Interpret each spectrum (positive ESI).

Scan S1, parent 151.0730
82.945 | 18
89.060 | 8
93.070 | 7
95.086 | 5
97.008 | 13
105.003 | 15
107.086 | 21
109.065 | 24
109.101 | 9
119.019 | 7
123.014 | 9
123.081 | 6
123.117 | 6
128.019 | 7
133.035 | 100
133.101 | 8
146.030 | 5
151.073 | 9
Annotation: By mass alone: 109.065 C7H9O+, 95.086 C7H11+, 89.060 C4H9O2+. No confident formula. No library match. Observed at 2.5 min.

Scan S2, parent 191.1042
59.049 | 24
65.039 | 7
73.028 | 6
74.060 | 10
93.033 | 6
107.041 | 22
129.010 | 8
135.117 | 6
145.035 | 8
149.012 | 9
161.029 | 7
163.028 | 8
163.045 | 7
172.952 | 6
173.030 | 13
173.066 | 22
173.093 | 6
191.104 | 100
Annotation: Best ion formula, uncertain: C10H16NaO2+. Observed at 2.5 min.

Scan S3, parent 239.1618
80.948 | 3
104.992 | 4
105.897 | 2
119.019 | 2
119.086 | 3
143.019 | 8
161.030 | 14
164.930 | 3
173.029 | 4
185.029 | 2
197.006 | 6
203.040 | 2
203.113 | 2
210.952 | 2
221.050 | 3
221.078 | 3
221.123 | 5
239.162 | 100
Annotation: Best ion formula, uncertain: C12H24NaO3+. This ion alone may not settle the call. Observed at 2.5 min.

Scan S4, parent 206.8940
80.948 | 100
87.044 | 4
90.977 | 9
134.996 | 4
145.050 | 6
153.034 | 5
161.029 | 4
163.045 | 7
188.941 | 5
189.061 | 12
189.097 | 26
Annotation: Reads as salt cluster ion (CHO2Cl2Na4+). Observed at 2.5 min.

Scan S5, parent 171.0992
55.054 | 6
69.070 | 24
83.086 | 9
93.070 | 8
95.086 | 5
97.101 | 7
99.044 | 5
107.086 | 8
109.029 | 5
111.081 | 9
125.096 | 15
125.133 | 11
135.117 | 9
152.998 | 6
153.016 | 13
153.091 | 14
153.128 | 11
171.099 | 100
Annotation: By mass alone: 99.044 C5H7O2+. No confident formula. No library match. Observed at 2.6 min.

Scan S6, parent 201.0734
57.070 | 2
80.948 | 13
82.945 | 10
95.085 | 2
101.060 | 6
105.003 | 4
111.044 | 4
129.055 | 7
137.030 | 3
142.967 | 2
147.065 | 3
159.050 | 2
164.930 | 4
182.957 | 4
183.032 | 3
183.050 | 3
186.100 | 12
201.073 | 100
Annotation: Best ion formula, uncertain: C7H14NaO5+. Observed at 2.6 min.

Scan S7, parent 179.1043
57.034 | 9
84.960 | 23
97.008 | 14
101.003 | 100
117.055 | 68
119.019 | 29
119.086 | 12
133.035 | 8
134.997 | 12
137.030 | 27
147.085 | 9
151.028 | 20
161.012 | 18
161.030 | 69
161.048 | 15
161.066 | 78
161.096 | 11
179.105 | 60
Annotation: Composition C9H16NaO2+; not identified further. This ion alone may not settle the call. Some main peaks are unassigned, so the spectrum may be mixed. Observed at 2.6 min.

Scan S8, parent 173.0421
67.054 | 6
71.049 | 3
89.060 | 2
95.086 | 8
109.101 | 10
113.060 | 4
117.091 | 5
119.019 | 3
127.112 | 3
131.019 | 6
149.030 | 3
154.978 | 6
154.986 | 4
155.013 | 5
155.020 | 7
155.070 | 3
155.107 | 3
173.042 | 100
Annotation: By mass alone: 89.060 C4H9O2+, 71.049 C4H7O+. Commonly read as 89.060 (polyethylene glycol unit), though other structures fit. No confident formula. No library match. Observed at 2.6 min.

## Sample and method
Listed for the study as a whole: Synechococcus, environmental samples
Instrument: Q Exactive HF
Preparation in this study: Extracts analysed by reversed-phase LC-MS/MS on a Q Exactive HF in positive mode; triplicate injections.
Method: positive mode LC-MS/MS, Q Exactive HF
Project: DOM Interlab-LCMS 2021 - Lab24
Tags: InterLab Study, DOM
Repository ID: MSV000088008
